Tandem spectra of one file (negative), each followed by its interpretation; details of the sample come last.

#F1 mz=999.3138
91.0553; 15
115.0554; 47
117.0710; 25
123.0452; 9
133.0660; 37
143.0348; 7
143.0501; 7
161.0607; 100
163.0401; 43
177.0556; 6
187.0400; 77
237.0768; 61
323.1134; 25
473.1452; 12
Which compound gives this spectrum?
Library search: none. No formula scored well. By mass alone: 143.0501 C10H7O-, 123.0452 C7H7O2-, 117.0710 C9H9-, 115.0554 C9H7-, 91.0553 C7H7-. Collision energy 27.5.

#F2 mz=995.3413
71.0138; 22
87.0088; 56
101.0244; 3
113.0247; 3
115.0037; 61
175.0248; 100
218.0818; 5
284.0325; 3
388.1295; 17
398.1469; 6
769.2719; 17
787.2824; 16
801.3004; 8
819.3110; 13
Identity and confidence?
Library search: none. No formula scored well. Losses from the precursor: C6H8O6 to 819.3110. By mass alone: 115.0037 C4H3O4-, 87.0088 C3H3O3-, 71.0138 C3H3O2-. Collision energy 27.5.

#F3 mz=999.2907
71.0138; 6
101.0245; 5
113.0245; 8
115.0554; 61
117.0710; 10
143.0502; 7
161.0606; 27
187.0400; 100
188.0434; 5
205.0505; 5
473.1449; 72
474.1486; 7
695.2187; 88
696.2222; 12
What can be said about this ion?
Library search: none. No formula scored well. By mass alone: 143.0502 C10H7O-, 117.0710 C9H9-, 115.0554 C9H7-, 113.0245 C5H5O3-, 71.0138 C3H3O2-. Collision energy 27.5.

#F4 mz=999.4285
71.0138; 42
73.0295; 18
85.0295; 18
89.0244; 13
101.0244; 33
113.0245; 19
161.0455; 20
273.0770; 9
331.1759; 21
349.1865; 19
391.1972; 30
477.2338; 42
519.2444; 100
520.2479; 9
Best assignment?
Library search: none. No formula scored well. By mass alone: 113.0245 C5H5O3-, 101.0244 C4H5O3-, 89.0244 C3H5O3-, 85.0295 C4H5O2-, 73.0295 C3H5O2-, 71.0138 C3H3O2-. Collision energy 27.5.

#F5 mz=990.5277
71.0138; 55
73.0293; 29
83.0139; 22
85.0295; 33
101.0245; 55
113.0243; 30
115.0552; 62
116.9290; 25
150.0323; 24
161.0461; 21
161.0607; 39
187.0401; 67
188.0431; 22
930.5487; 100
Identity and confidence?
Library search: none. No formula scored well. By mass alone: 161.0461 C6H9O5-, 115.0552 C9H7-, 113.0243 C5H5O3-, 101.0245 C4H5O3-, 85.0295 C4H5O2-, 83.0139 C4H3O2-, 73.0293 C3H5O2-, 71.0138 C3H3O2-. Collision energy 27.5.

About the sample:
Species named by the depositors: Arundina graminifolia
Instrument: Q Exactive
Study: Reference metabolome of Arundina graminifolia, several tissues, redundant spectra removed
